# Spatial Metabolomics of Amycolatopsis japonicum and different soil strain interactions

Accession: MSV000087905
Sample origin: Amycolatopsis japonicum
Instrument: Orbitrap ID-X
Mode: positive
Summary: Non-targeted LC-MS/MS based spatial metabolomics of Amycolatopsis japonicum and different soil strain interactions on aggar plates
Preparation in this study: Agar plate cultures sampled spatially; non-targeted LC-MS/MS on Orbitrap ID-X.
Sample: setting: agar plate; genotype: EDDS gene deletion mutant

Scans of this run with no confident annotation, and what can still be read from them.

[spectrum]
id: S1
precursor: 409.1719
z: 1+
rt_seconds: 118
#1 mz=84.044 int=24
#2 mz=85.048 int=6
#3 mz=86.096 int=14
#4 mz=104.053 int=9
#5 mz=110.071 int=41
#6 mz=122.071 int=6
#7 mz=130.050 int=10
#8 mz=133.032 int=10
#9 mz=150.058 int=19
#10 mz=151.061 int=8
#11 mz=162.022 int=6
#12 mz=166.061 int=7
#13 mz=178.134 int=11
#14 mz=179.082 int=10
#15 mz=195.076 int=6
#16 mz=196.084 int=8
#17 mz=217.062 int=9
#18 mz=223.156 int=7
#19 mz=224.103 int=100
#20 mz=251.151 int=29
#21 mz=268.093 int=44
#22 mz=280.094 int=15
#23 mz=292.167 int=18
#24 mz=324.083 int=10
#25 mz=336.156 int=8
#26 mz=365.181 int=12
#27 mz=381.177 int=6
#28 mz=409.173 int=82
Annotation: Losses from the precursor: CO2 to 365.181. Fragments with one fitting formula: 130.050 C5H8NO3+, 122.071 C6H8N3+, 110.071 C5H8N3+, 86.096 C5H12N+, 84.044 C4H6NO+. Often a marker: 110.071 (histidine immonium), 84.044 (glutamate or glutamine fragment); isomers are possible. Candidate ion formulas, none certain: C18H25N4O7+ 0.24.

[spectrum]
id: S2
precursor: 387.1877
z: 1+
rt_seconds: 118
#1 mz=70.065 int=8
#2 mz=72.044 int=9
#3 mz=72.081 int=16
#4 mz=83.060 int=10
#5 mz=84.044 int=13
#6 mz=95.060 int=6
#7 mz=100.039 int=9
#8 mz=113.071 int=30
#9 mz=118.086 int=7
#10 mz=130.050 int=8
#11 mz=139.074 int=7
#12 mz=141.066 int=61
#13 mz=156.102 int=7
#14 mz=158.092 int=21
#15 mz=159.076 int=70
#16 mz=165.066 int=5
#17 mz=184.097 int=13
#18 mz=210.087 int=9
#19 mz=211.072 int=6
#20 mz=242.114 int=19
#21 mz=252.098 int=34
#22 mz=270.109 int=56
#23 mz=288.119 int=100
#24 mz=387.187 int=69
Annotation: C16H27N4O7+; most likely C16H26N4O7 as [M+H]+. No structure assigned. Likely class: Carboxylic acids and derivatives. Estimated probability 0.84.
Fragment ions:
  70.065 C4H8N+
  72.044 C3H6NO+
  72.081 C4H10N+
  83.060 C4H7N2+
  84.044 C4H6NO+
  95.060 C5H7N2+
  100.039 C4H6NO2+
  113.071 C5H9N2O+
  118.086 C5H12NO2+
  130.050 C5H8NO3+
  141.066 C6H9N2O2+
  156.102 C8H14NO2+
  158.092 C6H12N3O2+
  159.076 C6H11N2O3+
  165.066 C8H9N2O2+
  184.097 C9H14NO3+
  210.087 C9H12N3O3+
  211.072 C9H11N2O4+
  242.114 C10H16N3O4+
  252.098 C11H14N3O4+
  270.109 C11H16N3O5+
  288.119 C11H18N3O6+ (C5H9NO lost)
  387.187 C16H27N4O7+ (precursor)

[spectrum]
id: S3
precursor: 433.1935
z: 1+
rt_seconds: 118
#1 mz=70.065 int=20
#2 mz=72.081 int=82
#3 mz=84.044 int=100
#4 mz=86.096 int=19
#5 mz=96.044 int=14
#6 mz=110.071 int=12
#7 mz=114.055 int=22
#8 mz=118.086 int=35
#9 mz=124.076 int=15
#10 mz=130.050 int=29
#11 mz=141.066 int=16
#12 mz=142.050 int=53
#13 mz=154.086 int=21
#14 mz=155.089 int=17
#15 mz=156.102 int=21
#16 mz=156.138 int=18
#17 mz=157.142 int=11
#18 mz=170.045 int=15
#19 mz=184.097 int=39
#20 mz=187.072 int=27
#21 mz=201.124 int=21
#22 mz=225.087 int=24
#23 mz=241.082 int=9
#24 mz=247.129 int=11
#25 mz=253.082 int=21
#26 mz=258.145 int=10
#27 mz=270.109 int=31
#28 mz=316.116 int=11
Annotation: Fragments with one fitting formula: 170.045 C7H8NO4+, 156.138 C9H18NO+, 156.102 C8H14NO2+, 154.086 C8H12NO2+, 142.050 C6H8NO3+, 141.066 C6H9N2O2+, 130.050 C5H8NO3+, 124.076 C7H10NO+, 118.086 C5H12NO2+, 114.055 C5H8NO2+, 110.071 C5H8N3+, 96.044 C5H6NO+, 86.096 C5H12N+, 84.044 C4H6NO+, 72.081 C4H10N+, 70.065 C4H8N+. Often a marker: 86.096 (leucine or isoleucine immonium), 84.044 (glutamate or glutamine fragment), 70.065 (proline immonium); isomers are possible.

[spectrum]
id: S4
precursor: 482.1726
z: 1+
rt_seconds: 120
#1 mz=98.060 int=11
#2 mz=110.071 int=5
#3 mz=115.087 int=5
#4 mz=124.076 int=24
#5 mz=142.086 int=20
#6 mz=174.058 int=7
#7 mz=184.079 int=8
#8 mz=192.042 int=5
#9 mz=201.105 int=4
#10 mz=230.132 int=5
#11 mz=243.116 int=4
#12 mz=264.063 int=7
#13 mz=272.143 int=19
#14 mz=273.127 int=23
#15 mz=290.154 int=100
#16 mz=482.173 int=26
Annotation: Fragments with one fitting formula: 142.086 C7H12NO2+, 124.076 C7H10NO+, 98.060 C5H8NO+. Candidate ion formulas, none certain: C23H29N3NaO5S+ 0.19.

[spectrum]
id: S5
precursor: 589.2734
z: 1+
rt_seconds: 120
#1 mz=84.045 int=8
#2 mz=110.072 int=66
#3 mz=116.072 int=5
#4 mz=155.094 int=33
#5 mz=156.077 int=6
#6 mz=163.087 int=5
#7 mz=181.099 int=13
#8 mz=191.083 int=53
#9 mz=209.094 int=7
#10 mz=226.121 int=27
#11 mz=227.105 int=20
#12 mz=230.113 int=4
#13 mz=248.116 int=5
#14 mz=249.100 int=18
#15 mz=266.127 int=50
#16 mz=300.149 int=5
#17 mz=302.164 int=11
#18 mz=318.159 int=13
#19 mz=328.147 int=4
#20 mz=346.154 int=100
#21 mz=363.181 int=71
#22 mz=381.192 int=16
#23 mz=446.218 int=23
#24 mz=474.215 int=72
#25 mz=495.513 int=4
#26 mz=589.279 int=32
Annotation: C26H37N8O8+; most likely C26H36N8O8 as [M+H]+. No structure assigned. Estimated probability 0.83.
Possible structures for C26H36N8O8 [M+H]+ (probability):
  NC(=O)CCC(NC(=O)C(Cc1cnc[nH]1)NC(=O)C1CCCN1C(=O)C1CCC(=O)N1)C(=O)N1CCCC1C(=O)O (in silico), p=14%
  other, p=86%
Fragment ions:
  84.045 C4H6NO+
  110.072 C5H8N3+
  156.077 C6H10N3O2+
  163.087 C9H11N2O+
  227.105 C11H11N6+
  230.113 C9H16N3O4+
  300.149 C20H18N3+
  318.159 C18H18N6+•
  328.147 C9H22N5O8+
  346.154 C21H20N3O2+
  589.279 C26H37N8O8+ (precursor)

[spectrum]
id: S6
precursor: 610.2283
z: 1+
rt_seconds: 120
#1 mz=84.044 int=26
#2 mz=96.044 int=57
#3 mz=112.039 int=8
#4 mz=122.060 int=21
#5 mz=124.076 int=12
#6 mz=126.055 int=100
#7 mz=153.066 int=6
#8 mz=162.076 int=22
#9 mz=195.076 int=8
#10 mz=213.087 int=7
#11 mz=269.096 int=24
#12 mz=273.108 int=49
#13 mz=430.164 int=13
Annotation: Losses from the precursor: C6H12O6 to 430.164. Fragments with one fitting formula: 162.076 C6H12NO4+, 153.066 C7H9N2O2+, 126.055 C6H8NO2+, 124.076 C7H10NO+, 122.060 C7H8NO+, 112.039 C5H6NO2+, 96.044 C5H6NO+, 84.044 C4H6NO+. Often a marker: 84.044 (glutamate or glutamine fragment); isomers are possible.

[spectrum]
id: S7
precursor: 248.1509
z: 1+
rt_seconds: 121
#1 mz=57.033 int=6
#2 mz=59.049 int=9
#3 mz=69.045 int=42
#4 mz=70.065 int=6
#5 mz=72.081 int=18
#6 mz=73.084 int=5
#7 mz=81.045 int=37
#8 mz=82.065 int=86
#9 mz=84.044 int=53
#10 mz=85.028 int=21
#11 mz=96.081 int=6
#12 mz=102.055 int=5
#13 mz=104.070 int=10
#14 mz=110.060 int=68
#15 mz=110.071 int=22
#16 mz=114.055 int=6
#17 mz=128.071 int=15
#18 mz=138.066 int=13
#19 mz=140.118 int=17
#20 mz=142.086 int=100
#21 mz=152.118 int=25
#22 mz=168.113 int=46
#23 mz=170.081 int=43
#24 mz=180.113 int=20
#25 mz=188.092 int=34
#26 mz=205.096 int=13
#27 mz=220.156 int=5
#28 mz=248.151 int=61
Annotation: Fragments with one fitting formula: 168.113 C8H14N3O+, 152.118 C8H14N3+, 142.086 C7H12NO2+, 140.118 C7H14N3+, 138.066 C6H8N3O+, 128.071 C6H10NO2+, 114.055 C5H8NO2+, 110.071 C5H8N3+, 104.070 C4H10NO2+, 96.081 C6H10N+, 85.028 C4H5O2+, 84.044 C4H6NO+, 82.065 C5H8N+, 81.045 C4H5N2+, 72.081 C4H10N+, 70.065 C4H8N+, 69.045 C3H5N2+, 59.049 C3H7O+, 57.033 C3H5O+. Often a marker: 110.071 (histidine immonium), 84.044 (glutamate or glutamine fragment); isomers are possible.

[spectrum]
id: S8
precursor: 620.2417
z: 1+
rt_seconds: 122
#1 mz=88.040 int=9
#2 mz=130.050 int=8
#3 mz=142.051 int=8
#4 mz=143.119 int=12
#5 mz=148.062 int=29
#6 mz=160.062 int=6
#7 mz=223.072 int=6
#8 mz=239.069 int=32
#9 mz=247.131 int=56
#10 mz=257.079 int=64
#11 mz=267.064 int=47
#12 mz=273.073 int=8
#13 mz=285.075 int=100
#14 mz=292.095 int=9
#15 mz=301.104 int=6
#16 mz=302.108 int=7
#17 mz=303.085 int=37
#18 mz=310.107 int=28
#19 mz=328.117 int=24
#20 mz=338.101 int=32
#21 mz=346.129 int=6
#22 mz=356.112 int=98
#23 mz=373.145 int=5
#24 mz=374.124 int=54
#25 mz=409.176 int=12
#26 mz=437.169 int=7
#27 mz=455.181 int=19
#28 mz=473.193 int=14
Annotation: Fragments with one fitting formula: 160.062 C7H6N5+, 148.062 C6H6N5+, 130.050 C5H8NO3+.
